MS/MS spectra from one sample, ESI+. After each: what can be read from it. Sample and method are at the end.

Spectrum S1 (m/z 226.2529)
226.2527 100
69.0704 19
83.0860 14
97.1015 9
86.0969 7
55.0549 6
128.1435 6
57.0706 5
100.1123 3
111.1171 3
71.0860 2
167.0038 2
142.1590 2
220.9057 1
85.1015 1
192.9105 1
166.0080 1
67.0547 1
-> By mass alone: 142.1590 C9H20N+, 128.1435 C8H18N+, 111.1171 C8H15+, 100.1123 C6H14N+, 97.1015 C7H13+, 86.0969 C5H12N+, 85.1015 C6H13+, 83.0860 C6H11+, 71.0860 C5H11+, 69.0704 C5H9+, 55.0549 C4H7+. Possible markers: 86.0969 (leucine or isoleucine immonium). Formula: undetermined. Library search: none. RT 4.1 min.

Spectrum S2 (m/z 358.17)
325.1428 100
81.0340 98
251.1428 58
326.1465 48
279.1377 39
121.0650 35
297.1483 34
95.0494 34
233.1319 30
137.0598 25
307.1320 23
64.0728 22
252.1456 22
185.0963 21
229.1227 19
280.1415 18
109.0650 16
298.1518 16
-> Probably not a sample metabolite as such: calcium adduct ion, CaC16H31N2O2Cl+. RT 3.7 min.

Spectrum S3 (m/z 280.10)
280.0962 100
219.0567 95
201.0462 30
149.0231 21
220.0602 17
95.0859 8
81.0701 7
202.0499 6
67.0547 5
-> By mass alone: 95.0859 C7H11+, 81.0701 C6H9+. Formula: undetermined. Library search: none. RT 4.0 min.

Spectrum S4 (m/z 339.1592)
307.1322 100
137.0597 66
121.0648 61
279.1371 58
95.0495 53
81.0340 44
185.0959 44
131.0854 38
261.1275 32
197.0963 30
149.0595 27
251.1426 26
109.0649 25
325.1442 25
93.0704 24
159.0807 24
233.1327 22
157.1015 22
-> By mass alone: 157.1015 C12H13+, 131.0854 C10H11+, 121.0648 C8H9O+, 109.0649 C7H9O+, 95.0495 C6H7O+, 93.0704 C7H9+, 81.0340 C5H5O+. Formula: undetermined. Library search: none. RT 3.7 min.

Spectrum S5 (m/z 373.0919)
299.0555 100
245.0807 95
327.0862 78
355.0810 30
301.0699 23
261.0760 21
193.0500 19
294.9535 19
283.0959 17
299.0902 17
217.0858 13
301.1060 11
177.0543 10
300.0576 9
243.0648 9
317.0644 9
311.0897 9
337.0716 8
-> Formula: undetermined. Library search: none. RT 3.9 min.

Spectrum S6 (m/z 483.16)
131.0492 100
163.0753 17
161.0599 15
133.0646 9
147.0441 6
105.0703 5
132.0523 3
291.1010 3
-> By mass alone: 133.0646 C9H9O+, 105.0703 C8H9+. Formula: undetermined. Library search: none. RT 3.8 min.

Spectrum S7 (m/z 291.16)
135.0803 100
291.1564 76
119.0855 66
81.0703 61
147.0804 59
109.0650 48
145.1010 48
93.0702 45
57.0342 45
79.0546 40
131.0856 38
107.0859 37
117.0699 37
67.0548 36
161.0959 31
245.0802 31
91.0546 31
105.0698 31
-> By mass alone: 145.1010 C11H13+, 135.0803 C9H11O+, 131.0856 C10H11+, 119.0855 C9H11+, 117.0699 C9H9+, 109.0650 C7H9O+, 107.0859 C8H11+, 105.0698 C8H9+, 93.0702 C7H9+, 91.0546 C7H7+, 81.0703 C6H9+, 79.0546 C6H7+, 67.0548 C5H7+, 57.0342 C3H5O+. Possible markers: 91.0546 (benzyl or tropylium). Formula: undetermined. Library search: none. RT 4.1 min.

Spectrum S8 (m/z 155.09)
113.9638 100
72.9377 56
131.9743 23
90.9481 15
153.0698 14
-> Likely inorganic or metal-containing ion. RT 3.8 min.

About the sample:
Organism or sample type: Euphorbiaceae
Mass spectrometer: Q-Exactive Plus
Preparation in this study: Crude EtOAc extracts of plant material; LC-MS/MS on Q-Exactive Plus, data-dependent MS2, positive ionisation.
Material: plant crude extract
Setting: New Caledonia
Extract: ethyl acetate
Method: Q-Exactive Plus, ddMS2, positive mode
Study: New Caledonian Euphorbiaceae part2
MassIVE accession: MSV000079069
